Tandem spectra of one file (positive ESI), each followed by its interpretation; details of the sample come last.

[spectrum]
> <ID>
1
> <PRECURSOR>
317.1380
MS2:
117.0729: 5
129.0714: 5 C10H9+ loss of C8H12O5
171.0817: 6 C12H11O+ loss of C6H10O4
189.0553: 100 C11H9O3+ loss of C7H12O2
190.0585: 11
201.0559: 18 C12H9O3+ loss of C6H12O2
209.1318: 4
215.0708: 32 C13H11O3+ loss of C5H10O2
216.0741: 5
271.1296: 3
Assignment: Ion C18H21O5+, likely [M+H]+ of C18H20O5; structure open. Estimated probability 0.87. RT 4.3 min.
Chance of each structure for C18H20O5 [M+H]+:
CC1(C(=O)O)CCCC2(C)c3ccc(C(=O)O)cc3C(=O)CC12 (in silico) 0.15
other 0.85

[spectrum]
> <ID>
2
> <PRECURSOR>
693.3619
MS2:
201.0920: 36 C13H13O2+
202.0955: 5
219.0997: 3
283.1688: 8 C19H23O2+
329.1745: 100 C20H25O4+
330.1776: 16
331.1797: 3
347.1851: 44 C20H27O5+
348.1872: 12
349.1937: 5
Assignment: Ion formula probably C40H53O10+. Estimated probability 0.55. RT 4.0 min.

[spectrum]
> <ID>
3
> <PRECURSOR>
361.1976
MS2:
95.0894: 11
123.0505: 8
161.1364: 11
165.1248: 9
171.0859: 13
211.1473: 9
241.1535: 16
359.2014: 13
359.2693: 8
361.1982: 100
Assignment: Ion formula probably C19H30NaO5+. RT 4.6 min.

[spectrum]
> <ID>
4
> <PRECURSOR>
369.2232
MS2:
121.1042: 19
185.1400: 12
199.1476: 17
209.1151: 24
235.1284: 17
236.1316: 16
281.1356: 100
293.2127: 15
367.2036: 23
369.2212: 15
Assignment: Unassigned. RT 4.6 min.

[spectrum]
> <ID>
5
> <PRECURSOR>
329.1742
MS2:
145.1014: 10 C11H13+ loss of C9H12O4
161.0632: 14
173.0959: 12 C12H13O+ loss of C8H12O3
181.1051: 10
201.0918: 100 C13H13O2+ loss of C7H12O2
202.0953: 20
213.0908: 22 C14H13O2+ loss of C6H12O2
227.1063: 31
283.1706: 10 C19H23O2+ loss of CH2O2
314.1747: 12
Assignment: Ion C20H25O4+, likely [M+H]+ of C20H24O4; structure open. Class: Prenol lipids. Estimated probability 0.84. RT 4.0 min.
Chance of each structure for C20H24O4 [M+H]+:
CC1OC(=O)c2cc3c(cc21)CCC1C(C)(C(=O)O)CCCC31C 0.10
other 0.90

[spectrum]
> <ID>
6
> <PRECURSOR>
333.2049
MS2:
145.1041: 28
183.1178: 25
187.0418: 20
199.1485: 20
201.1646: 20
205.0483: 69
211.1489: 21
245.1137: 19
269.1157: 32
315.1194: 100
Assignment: Ion C20H29O4+, likely [M+H]+ of C20H28O4; structure open. RT 4.3 min.

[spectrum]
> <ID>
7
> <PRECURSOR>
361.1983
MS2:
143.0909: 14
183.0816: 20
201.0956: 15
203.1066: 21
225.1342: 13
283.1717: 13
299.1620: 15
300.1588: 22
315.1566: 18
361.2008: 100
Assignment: Ion formula probably C19H30NaO5+. A better scan would help confirm this. RT 4.1 min.

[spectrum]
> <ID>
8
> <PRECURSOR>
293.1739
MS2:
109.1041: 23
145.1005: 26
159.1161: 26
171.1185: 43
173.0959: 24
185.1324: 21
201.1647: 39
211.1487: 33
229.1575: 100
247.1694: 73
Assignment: Ion formula C17H25O4+; adduct and structure open. A better scan would help confirm this. RT 4.1 min.

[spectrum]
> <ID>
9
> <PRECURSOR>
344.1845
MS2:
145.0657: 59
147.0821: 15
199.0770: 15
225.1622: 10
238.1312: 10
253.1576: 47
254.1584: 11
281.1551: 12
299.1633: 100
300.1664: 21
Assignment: Ion formula probably C20H26NO4+. A better scan would help confirm this. RT 4.1 min.

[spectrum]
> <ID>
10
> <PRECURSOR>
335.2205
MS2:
119.0879: 76
133.1029: 76 C10H13+
147.1180: 99 C11H15+ loss of C9H16O4
149.1338: 93 C11H17+ loss of C9H14O4
159.1176: 65 C12H15+ loss of C8H16O4
161.1333: 100 C12H17+ loss of C8H14O4
173.1330: 99 C13H17+ loss of C7H14O4
175.1497: 59 C13H19+ loss of C7H12O4
291.2290: 74
301.2138: 54
Assignment: Ion C20H31O4+, likely [M+H]+ of C20H30O4; structure open. Estimated probability 0.85. RT 4.3 min.
Chance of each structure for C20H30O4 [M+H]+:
C=CC1(C)CC(O)C2(CCC3C(C)(C(=O)O)CCCC3(C)C2=O)C1 0.20
Agathic acid, C=C1CCC2C(C)(C(=O)O)CCCC2(C)C1CCC(C)=CC(=O)O 0.11
other 0.69

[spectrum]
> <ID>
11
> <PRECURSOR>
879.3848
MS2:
145.0308: 7
177.0558: 100 C10H9O3+
178.0603: 12
323.0919: 23 C19H15O5+
324.0908: 7 C6H18N3O12+
411.1928: 17 C23H27N2O5+
439.1842: 38
440.1891: 10
587.2318: 6
615.2328: 19
Assignment: Ion C48H55N4O12+, likely [M+H]+ of C48H54N4O12; structure open. Estimated probability 0.72. RT 4.1 min.

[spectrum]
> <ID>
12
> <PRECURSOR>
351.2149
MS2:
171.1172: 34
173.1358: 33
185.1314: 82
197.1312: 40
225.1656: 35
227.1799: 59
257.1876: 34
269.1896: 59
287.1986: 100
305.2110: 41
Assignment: Ion C20H31O5+, likely [M+H]+ of C20H30O5; structure open. RT 4.2 min.

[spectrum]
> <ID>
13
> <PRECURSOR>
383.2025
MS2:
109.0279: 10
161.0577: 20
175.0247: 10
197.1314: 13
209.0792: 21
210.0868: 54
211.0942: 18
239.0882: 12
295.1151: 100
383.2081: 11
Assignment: Unassigned. RT 4.5 min.

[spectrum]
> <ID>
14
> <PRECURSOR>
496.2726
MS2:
107.0887: 11
108.0161: 11
126.0236: 100 C2H8NO3S+
159.1226: 14
161.1362: 10 C9H21S+
173.1329: 10 C13H17+
335.2363: 15
337.2525: 10 C24H33O+ loss of C2H9NO5S
353.2501: 14 C24H33O2+ loss of C2H9NO4S
355.2668: 10
Assignment: Ion C26H42NO6S+, likely [M+H]+ of C26H41NO6S; structure open. Class: Steroids and steroid derivatives. Estimated probability 0.76. RT 4.3 min.

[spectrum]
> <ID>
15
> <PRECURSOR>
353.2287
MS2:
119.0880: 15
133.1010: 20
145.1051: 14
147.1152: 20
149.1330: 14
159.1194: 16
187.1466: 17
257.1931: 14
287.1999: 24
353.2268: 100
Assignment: By mass alone: 149.1330 C11H17+. RT 4.4 min.

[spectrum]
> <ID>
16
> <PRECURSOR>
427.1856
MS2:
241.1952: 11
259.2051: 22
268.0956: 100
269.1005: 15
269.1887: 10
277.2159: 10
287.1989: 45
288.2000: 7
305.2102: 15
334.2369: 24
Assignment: Ion formula probably C23H27N2O6+. A better scan would help confirm this. RT 4.1 min.

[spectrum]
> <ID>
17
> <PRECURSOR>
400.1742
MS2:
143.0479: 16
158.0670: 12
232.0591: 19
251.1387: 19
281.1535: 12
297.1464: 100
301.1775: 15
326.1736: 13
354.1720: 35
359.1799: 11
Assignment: Ion formula C22H26NO6+; adduct and structure open. A better scan would help confirm this. RT 3.9 min.

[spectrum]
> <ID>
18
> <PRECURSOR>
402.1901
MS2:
145.0665: 40 C10H9O+
146.0690: 5
147.0816: 10 C10H11O+
199.0756: 9 C13H11O2+
238.1358: 8
253.1594: 30 C18H21O+ loss of C4H7NO5
281.1541: 8 C19H21O2+ loss of C3H7NO4
299.1637: 100 C19H23O3+ loss of C3H5NO3
300.1672: 20
327.1587: 12 C20H23O4+ loss of C2H5NO2
Assignment: Ion formula probably C22H28NO6+. Estimated probability 0.82. RT 4.1 min.

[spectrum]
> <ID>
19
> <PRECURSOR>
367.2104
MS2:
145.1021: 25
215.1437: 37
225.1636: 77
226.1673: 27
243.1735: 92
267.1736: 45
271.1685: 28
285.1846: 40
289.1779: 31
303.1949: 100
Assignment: Ion formula C20H31O6+; adduct and structure open. A better scan would help confirm this. RT 4.3 min.

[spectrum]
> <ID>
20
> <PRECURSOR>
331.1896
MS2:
145.0653: 13 C10H9O+ loss of C10H18O3
159.0813: 25 C11H11O+ loss of C9H16O3
171.0818: 15 C12H11O+ loss of C8H16O3
203.1070: 100 C13H15O2+ loss of C7H12O2
204.1096: 15
215.1067: 16 C14H15O2+ loss of C6H12O2
229.1221: 9 C15H17O2+ loss of C5H10O2
267.1727: 9
313.1788: 16
331.1895: 14 C20H27O4+ precursor
Assignment: [M+H]+ of C20H26O4; probably 15-Hydroxy-7-oxodehydroabietic acid, CC(C)(O)c1ccc2c(c1)C(=O)CC1C(C)(C(=O)O)CCCC21C or a near isomer. Estimated probability 0.72. RT 4.6 min.
Chance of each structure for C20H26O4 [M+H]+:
15-Hydroxy-7-oxodehydroabietic acid, CC(C)(O)c1ccc2c(c1)C(=O)CC1C(C)(C(=O)O)CCCC21C 0.32
other 0.68

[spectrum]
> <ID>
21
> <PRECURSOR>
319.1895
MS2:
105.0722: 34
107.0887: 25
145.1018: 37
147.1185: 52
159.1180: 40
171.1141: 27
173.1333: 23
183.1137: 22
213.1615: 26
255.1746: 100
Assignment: Ion formula C19H27O4+; adduct and structure open. A better scan would help confirm this. RT 4.1 min.

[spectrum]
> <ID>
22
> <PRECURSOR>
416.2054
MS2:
145.0660: 55 C10H9O+
147.0831: 9
157.1007: 10
199.0813: 9
238.1373: 10
253.1587: 21 C18H21O+ loss of C5H9NO5
299.1650: 100 C19H23O3+ loss of C4H7NO3
300.1652: 25
327.1637: 16 C23H21NO+•
335.1862: 9 C19H27O5+ loss of C4H3NO
Assignment: Ion formula probably C23H30NO6+. Estimated probability 0.65. RT 4.3 min.

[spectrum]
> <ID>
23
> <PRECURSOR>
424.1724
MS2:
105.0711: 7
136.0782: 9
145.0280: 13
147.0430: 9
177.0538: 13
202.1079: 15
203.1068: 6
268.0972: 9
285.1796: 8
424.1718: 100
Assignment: By mass alone: 105.0711 C8H9+. RT 4.1 min.

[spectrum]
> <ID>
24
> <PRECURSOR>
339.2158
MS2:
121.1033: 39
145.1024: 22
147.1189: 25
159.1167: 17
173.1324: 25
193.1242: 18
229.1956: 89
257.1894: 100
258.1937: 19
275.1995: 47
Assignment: Ion formula C19H31O5+; adduct and structure open. A better scan would help confirm this. RT 4.6 min.

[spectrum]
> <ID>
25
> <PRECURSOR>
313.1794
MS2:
145.0672: 11
159.0816: 100 C11H11O+ loss of C9H14O2
160.0845: 14
169.1030: 14 C13H13+ loss of C7H12O3
185.0968: 95 C13H13O+ loss of C7H12O2
186.0991: 12
197.0963: 23 C14H13O+ loss of C6H12O2
211.1123: 30 C15H15O+ loss of C5H10O2
251.1806: 14 C19H23+ loss of CH2O3
313.1772: 47
Assignment: Ion C20H25O3+, likely [M+H]+ of C20H24O3; structure open. Estimated probability 0.78. RT 4.6 min.
Chance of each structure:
C=C(C)c1ccc2c(c1)C(=O)CC1C(C)(C(=O)O)CCCC21C as [M+H]+ (in silico) 0.09
15-Hydroxy-7-oxodehydroabietic acid, CC(C)(O)c1ccc2c(c1)C(=O)CC1C(C)(C(=O)O)CCCC21C as [M+H-H2O]+ 0.08
other 0.83

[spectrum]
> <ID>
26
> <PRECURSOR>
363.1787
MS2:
187.1138: 42 C13H15O+ loss of C7H12O5
197.1334: 45 C15H17+ loss of C5H10O6
215.1439: 84 C15H19O+ loss of C5H8O5
217.0858: 56 C13H13O3+ loss of C7H14O3
227.1399: 45
243.1732: 48
253.1581: 75
271.1712: 57 C18H23O2+ loss of C2H4O4
299.1644: 100 C19H23O3+ loss of CH2O2 + H2O
317.1715: 47
Assignment: Ion C20H27O6+, likely [M+H]+ of C20H26O6; structure open. Estimated probability 0.84. RT 3.9 min.
Chance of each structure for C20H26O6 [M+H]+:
Gibberellin A19, C=C1CC23CC1(O)CCC2C1(C=O)CCCC(C)(C(=O)O)C1C3C(=O)O 0.13
C=C1CC23CCC1(O)CC2C1(C=O)CCCC(C)(C(=O)O)C1C3C(=O)O 0.04
Gibberellin A36, C=C1CC23CC1CCC2C1(C=O)CCC(O)C(C)(C(=O)O)C1C3C(=O)O 0.03
other 0.80

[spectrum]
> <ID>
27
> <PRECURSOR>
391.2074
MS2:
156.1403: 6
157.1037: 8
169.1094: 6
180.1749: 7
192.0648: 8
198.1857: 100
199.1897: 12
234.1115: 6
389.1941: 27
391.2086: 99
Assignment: Ion formula probably C20H32NaO6+. A better scan would help confirm this. RT 4.3 min.

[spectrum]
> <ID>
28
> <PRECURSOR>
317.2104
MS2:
145.0665: 8 C10H9O+ loss of C10H20O2
147.0825: 6
157.0656: 8 C11H9O+ loss of C9H20O2
171.0816: 22 C12H11O+ loss of C8H18O2
189.0918: 100 C12H13O2+ loss of C8H16O
190.0950: 11
201.0909: 15 C13H13O2+ loss of C7H16O
209.1340: 6
215.1058: 11
227.1449: 9 C16H19O+ loss of C4H10O2
Assignment: Ion C20H29O3+, likely [M+H]+ of C20H28O3; structure open. Estimated probability 0.74. RT 4.4 min.

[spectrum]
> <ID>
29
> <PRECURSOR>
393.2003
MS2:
166.0515: 4 C8H8NO3+
178.0505: 60 C9H8NO3+
179.0535: 5
192.0661: 24 C10H10NO3+
193.0692: 2
232.0980: 2
234.1127: 100 C13H16NO3+ loss of C7H13NO3
235.1149: 15
278.1029: 2
391.2065: 2
Assignment: Ion formula probably C20H29N2O6+. Estimated probability 0.66. RT 4.0 min.

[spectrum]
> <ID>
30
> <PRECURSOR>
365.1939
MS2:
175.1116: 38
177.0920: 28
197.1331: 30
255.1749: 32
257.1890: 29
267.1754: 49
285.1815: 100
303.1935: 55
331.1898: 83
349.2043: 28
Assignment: Ion C20H29O6+, likely [M+H]+ of C20H28O6; structure open. RT 4.2 min.

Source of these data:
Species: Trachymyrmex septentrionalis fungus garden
MS platform: maXis
Run details: material: fungus garden; time: day 2; extract: dichloromethane:methanol 2:1; treatment: untreated (dry)
Dataset: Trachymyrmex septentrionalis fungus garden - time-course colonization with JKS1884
